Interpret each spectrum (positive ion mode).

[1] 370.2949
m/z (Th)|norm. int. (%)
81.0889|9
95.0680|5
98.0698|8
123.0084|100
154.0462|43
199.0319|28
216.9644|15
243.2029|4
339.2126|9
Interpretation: Ion formula probably C21H40NO4+. A better scan would help confirm this. RT 2 s.

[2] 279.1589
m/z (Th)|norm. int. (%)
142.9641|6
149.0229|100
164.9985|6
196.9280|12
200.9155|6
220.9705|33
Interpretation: Ion C16H23O4+, likely [M+H]+ of C16H22O4; structure open. Estimated probability 0.95. RT 5 s.
Possible structures for C16H22O4 [M+H]+ (probability): Dibutyl phthalate, CCCCOC(=O)c1ccccc1C(=O)OCCCC (30%) | Diisobutyl phthalate, CC(C)COC(=O)c1ccccc1C(=O)OCC(C)C (11%) | MEHP, CCCCC(CC)COC(=O)c1ccccc1C(=O)O (8%) | Octyl hydrogen phthalate, CCCCCCCCOC(=O)c1ccccc1C(=O)O (5%) | none of these (46%)
Peak assignments: 149.0229 C8H5O3+ (loss of C8H18O)

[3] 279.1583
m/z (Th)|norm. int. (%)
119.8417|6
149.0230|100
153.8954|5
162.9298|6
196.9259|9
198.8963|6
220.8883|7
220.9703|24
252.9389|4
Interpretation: Ion C16H23O4+, likely [M+H]+ of C16H22O4; structure open. Likely class: Benzene and substituted derivatives. Estimated probability 0.94. RT 30 s.
Possible structures for C16H22O4 [M+H]+ (probability): Dibutyl phthalate, CCCCOC(=O)c1ccccc1C(=O)OCCCC (30%) | Diisobutyl phthalate, CC(C)COC(=O)c1ccccc1C(=O)OCC(C)C (11%) | MEHP, CCCCC(CC)COC(=O)c1ccccc1C(=O)O (8%) | Octyl hydrogen phthalate, CCCCCCCCOC(=O)c1ccccc1C(=O)O (5%) | none of these (46%)
Peak assignments: 149.0230 C8H5O3+ (loss of C8H18O)

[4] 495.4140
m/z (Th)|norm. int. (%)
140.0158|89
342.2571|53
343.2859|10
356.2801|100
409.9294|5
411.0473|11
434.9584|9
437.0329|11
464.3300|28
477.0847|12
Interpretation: Ion formula probably C29H55N2O4+. RT 36 s.

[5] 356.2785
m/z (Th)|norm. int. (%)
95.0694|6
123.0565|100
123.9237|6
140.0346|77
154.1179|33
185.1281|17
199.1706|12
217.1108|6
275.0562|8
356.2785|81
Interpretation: Ion formula probably C20H38NO4+. A better scan would help confirm this. RT 41 s.

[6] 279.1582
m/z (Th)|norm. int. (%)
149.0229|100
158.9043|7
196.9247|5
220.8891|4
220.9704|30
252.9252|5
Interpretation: Ion C16H23O4+, likely [M+H]+ of C16H22O4; structure open. Estimated probability 0.94. RT 42 s.
Possible structures for C16H22O4 [M+H]+ (probability): Dibutyl phthalate, CCCCOC(=O)c1ccccc1C(=O)OCCCC (30%) | Diisobutyl phthalate, CC(C)COC(=O)c1ccccc1C(=O)OCC(C)C (11%) | MEHP, CCCCC(CC)COC(=O)c1ccccc1C(=O)O (8%) | Octyl hydrogen phthalate, CCCCCCCCOC(=O)c1ccccc1C(=O)O (5%) | none of these (46%)
Peak assignments: 149.0229 C8H5O3+ (loss of C8H18O)

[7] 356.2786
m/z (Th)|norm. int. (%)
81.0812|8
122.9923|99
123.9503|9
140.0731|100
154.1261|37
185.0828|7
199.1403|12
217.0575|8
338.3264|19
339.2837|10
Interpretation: Ion formula probably C20H38NO4+. A better scan would help confirm this. Some main peaks are unassigned, so the spectrum may be mixed. RT 53 s.

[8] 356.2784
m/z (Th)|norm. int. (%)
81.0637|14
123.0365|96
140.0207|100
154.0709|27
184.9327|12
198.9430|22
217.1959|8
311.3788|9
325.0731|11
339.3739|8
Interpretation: Ion formula probably C20H38NO4+. A better scan would help confirm this. Some main peaks are unassigned, so the spectrum may be mixed. RT 65 s.

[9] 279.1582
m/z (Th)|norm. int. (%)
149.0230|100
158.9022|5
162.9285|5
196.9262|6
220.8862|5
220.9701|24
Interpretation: Ion C16H23O4+, likely [M+H]+ of C16H22O4; structure open. Estimated probability 0.94. RT 65 s.
Possible structures for C16H22O4 [M+H]+ (probability): Dibutyl phthalate, CCCCOC(=O)c1ccccc1C(=O)OCCCC (30%) | Diisobutyl phthalate, CC(C)COC(=O)c1ccccc1C(=O)OCC(C)C (11%) | MEHP, CCCCC(CC)COC(=O)c1ccccc1C(=O)O (8%) | Octyl hydrogen phthalate, CCCCCCCCOC(=O)c1ccccc1C(=O)O (5%) | none of these (46%)
Peak assignments: 149.0230 C8H5O3+ (loss of C8H18O)

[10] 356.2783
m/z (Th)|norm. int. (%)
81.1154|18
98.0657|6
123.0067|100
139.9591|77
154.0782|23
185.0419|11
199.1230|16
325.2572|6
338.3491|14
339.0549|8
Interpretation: Ion formula probably C20H38NO4+. A better scan would help confirm this. RT 76 s.

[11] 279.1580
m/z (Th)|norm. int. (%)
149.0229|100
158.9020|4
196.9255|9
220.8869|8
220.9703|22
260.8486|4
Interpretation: Ion C16H23O4+, likely [M+H]+ of C16H22O4; structure open. A better scan would help confirm this. Estimated probability 0.86. RT 77 s.
Possible structures for C16H22O4 [M+H]+ (probability): Dibutyl phthalate, CCCCOC(=O)c1ccccc1C(=O)OCCCC (30%) | Diisobutyl phthalate, CC(C)COC(=O)c1ccccc1C(=O)OCC(C)C (7%) | MEHP, CCCCC(CC)COC(=O)c1ccccc1C(=O)O (4%) | Octyl hydrogen phthalate, CCCCCCCCOC(=O)c1ccccc1C(=O)O (4%) | none of these (55%)
Peak assignments: 149.0229 C8H5O3+ (loss of C8H18O)

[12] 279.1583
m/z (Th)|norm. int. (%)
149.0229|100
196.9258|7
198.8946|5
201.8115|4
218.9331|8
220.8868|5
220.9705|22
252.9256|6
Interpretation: Ion C16H23O4+, likely [M+H]+ of C16H22O4; structure open. Likely class: Benzene and substituted derivatives. A better scan would help confirm this. Estimated probability 0.77. RT 89 s.
Possible structures for C16H22O4 [M+H]+ (probability): Octyl hydrogen phthalate, CCCCCCCCOC(=O)c1ccccc1C(=O)O (22%) | Dibutyl phthalate, CCCCOC(=O)c1ccccc1C(=O)OCCCC (6%) | Diisobutyl phthalate, CC(C)COC(=O)c1ccccc1C(=O)OCC(C)C (6%) | none of these (66%)
Peak assignments: 149.0229 C8H5O3+ (loss of C8H18O)

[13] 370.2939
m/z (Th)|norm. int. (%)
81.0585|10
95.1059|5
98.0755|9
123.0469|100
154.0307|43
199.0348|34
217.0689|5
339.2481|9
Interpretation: Ion formula probably C21H40NO4+. Some main peaks are unassigned, so the spectrum may be mixed. RT 99 s.

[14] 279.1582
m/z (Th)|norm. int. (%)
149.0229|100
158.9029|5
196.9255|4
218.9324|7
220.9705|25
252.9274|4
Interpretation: Ion C16H23O4+, likely [M+H]+ of C16H22O4; structure open. Estimated probability 0.94. RT 101 s.
Possible structures for C16H22O4 [M+H]+ (probability): Dibutyl phthalate, CCCCOC(=O)c1ccccc1C(=O)OCCCC (30%) | Diisobutyl phthalate, CC(C)COC(=O)c1ccccc1C(=O)OCC(C)C (11%) | MEHP, CCCCC(CC)COC(=O)c1ccccc1C(=O)O (8%) | Octyl hydrogen phthalate, CCCCCCCCOC(=O)c1ccccc1C(=O)O (5%) | none of these (46%)
Peak assignments: 149.0229 C8H5O3+ (loss of C8H18O)

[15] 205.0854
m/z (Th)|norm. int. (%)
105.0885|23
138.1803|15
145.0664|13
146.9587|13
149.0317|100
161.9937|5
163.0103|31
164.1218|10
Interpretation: Ion formula probably C12H13O3+. A better scan would help confirm this. Some main peaks are unassigned, so the spectrum may be mixed. RT 109 s.

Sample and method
Sample origin: Homo sapiens
Acquired on: LTQ Velos ETD
Material: blood plasma
Clinical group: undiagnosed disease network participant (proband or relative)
Method: LC-MS/MS lipidomics, positive mode
Dataset: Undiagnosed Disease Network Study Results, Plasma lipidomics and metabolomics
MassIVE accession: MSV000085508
